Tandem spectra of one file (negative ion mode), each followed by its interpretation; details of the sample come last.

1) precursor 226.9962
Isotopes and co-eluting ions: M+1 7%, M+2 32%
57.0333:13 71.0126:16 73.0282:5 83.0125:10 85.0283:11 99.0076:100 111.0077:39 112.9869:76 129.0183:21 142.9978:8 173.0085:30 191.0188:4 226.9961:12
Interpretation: Ion C6H8ClO7-, likely [M-H]- of C6H9ClO7; structure open. RT = 270 s Energy setting: 30.
Candidates, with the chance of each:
O=C1OC(C(O)CO)C2(O)OC12O as [M+Cl]-: 0.08
5-[(1S)-1,2-dihydroxyethyl]-4-hydroperoxyoxolane-2,3-dione, O=C1OC(C(O)CO)C(OO)C1=O as [M+Cl]-: 0.07
5-[(1S)-1,2-dihydroxyethyl]-3,3-dihydroxyoxolane-2,4-dione, O=C1OC(C(O)CO)C(=O)C1(O)O as [M+Cl]-: 0.06
O=C(O)C(O)C(O)C(Cl)C(O)C(=O)O as [M-H]- (in silico): 0.04
not listed: 0.75
Peak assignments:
226.9961: precursor
191.0188: C6H7O7-
173.0085: C6H5O6-
142.9978: C5H3O5-
129.0183: C5H5O4-
112.9869: C4HO4-
111.0077: C5H3O3-
99.0076: C4H3O3-
85.0283: C4H5O2-
83.0125: C4H3O2-
73.0282: C3H5O2-
71.0126: C3H3O2-
57.0333: C3H5O-

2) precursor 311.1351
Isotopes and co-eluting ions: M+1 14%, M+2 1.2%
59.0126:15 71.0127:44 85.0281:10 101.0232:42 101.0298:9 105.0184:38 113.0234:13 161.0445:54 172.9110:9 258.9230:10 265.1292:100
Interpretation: The ion is C12H23O9-. RT = 273 s Energy setting: 30.
Peak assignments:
161.0445: C6H9O5-
113.0234: C5H5O3-
105.0184: C3H5O4-
101.0232: C4H5O3-
85.0281: C4H5O2-
71.0127: C3H3O2-
59.0126: C2H3O2-

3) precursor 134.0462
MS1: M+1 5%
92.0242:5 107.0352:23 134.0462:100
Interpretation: [M-H]- of C5H5N5; best candidate, uncertain: Adenine, Nc1nc[nH]c2ncnc1-2. This scan alone may not settle the call. RT = 271 s Energy setting: 30.
Candidates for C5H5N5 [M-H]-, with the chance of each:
Adenine, Nc1nc[nH]c2ncnc1-2: 0.62
3H-imidazo[4,5-b]pyrazin-5-amine, Nc1cnc2nc[nH]c2n1: 0.05
2-Aminopurine, Nc1ncc2[nH]cnc2n1: 0.04
4-amino-1H-imidazole-5-carboximidoyl isocyanide, [C-]#[N+]C(=N)c1[nH]cnc1N: 0.04
not listed: 0.25
Peak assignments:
134.0462: precursor
107.0352: C4H3N4-
92.0242: C4H2N3-

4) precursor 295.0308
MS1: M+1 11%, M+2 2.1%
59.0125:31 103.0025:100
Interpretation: Best ion formula, uncertain: C9H11O11-. This scan alone may not settle the call. RT = 269 s Energy setting: 30.
Candidates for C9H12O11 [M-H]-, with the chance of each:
O=C1OC(O)(CO)C(=O)OC(O)(CO)C(=O)OC1CO: 0.10
O=COC1OC(OC(C(=O)O)C(=O)O)C(O)C(O)C1O: 0.05
not listed: 0.85
Peak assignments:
103.0025: C3H3O4-
59.0125: C2H3O2-

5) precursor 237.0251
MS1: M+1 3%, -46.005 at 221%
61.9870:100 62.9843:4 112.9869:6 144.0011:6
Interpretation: Likely inorganic or metal-containing ion. RT = 272 s Energy setting: 30.

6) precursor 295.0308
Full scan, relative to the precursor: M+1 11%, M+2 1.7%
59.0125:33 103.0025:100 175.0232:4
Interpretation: Best ion formula, uncertain: C9H11O11-. This scan alone may not settle the call. RT = 273 s Energy setting: 30.
Candidates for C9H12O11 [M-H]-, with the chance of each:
O=COC1OC(OC(C(=O)O)C(=O)O)C(O)C(O)C1O: 0.17
O=C1OC(O)(CO)C(=O)OC(O)(CO)C(=O)OC1CO: 0.07
not listed: 0.76
Peak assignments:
175.0232: C6H7O6-
103.0025: C3H3O4-
59.0125: C2H3O2-

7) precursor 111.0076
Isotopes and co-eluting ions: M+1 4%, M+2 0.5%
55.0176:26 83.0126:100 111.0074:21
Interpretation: Ion C5H3O3-, likely [M-H]- of C5H4O3; structure open. RT = 271 s Energy setting: 30.
Peak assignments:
111.0074: precursor
83.0126: C4H3O2-
55.0176: C3H3O-

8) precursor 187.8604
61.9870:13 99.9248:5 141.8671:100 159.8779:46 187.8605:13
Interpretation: Likely inorganic or metal-containing ion. RT = 272 s Energy setting: 30.

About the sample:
Organism or sample type: Arabidopsis thaliana
Instrument: Thermo Q Exactive HF hybrid Orbitrap
Material: plant tissue
Method: HILIC amide, negative mode
Project: Arabidopsis Nit1 knockout metabolomics
